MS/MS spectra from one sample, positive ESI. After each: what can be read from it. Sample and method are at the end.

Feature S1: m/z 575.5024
79.0544/7 <C6H7+>
81.0701/52 <C6H9+>
83.0857/23 <C6H11+>
85.1014/7 <C6H13+>
91.0542/4 <C7H7+>
93.0702/17 <C7H9+>
95.0857/64 <C7H11+>
97.1010/8 <C7H13+>
107.0855/9 <C8H11+>
109.1013/26 <C8H13+>
119.0860/7 <C9H11+>
123.1172/16 <C9H15+>
133.1019/7 <C10H13+>
135.1165/8 <C10H15+>
575.5040/100 <C37H67O4+ (precursor)>
Result: Ion formula probably C37H67O4+. The call may need more than this one scan. Elutes at 5.9 min.

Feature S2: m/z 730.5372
79.0547/7 <C6H7+>
81.0702/38 <C6H9+>
83.0859/7 <C6H11+>
93.0699/19 <C7H9+>
95.0857/40 <C7H11+>
97.1014/6 <C7H13+>
107.0856/15 <C8H11+>
109.1011/18 <C8H13+>
112.9997/7 <CH6O4P+>
117.0909/5 <C6H13O2+>
121.1013/17 <C9H13+>
131.0705/48 <C6H11O3+>
133.1004/7 <C10H13+>
135.1163/13 <C10H15+>
169.0262/25 <C4H10O5P+>
573.4893/100 <C37H65O4+>
575.5132/5
601.5192/95 <C39H69O4+>
Result: [M+NH4]+ of C40H73O8P; a weak lead is CCC=CCC=CCC=CCCCCCCCCCC(=O)OC(COC(=O)CCCCCCCCCCCCCCC)COP(=O)(O)OC or something close to it. Elutes at 5.9 min.

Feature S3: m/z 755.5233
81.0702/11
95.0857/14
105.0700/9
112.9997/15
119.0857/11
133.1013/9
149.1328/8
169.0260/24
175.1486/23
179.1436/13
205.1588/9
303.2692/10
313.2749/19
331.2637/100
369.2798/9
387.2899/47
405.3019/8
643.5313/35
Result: Formula candidates: C42H76O9P+, score 0.54. If right, neutral C42H75O9P, [M+H]+. Under C42H76O9P+: fragments: 643.5313 C41H71O5+, 405.3019 C25H41O4+, 387.2899 C25H39O3+, 369.2798 C25H37O2+, 331.2637 C22H35O2+, 313.2749 C19H37O3+, 303.2692 C21H35O+, 205.1588 C14H21O+, 179.1436 C12H19O+, 175.1486 C13H19+, 169.0260 C4H10O5P+, 149.1328 C11H17+, 133.1013 C10H13+, 119.0857 C9H11+, 112.9997 CH6O4P+, 105.0700 C8H9+, 95.0857 C7H11+, 81.0702 C6H9+. Elutes at 5.9 min.

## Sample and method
Species: Cucumis melo
Acquired on: q-exactive
Time: 45 days plant
Material: root
Treatment: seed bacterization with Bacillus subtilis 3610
Title: Bacterized plants 2 - control and 3610
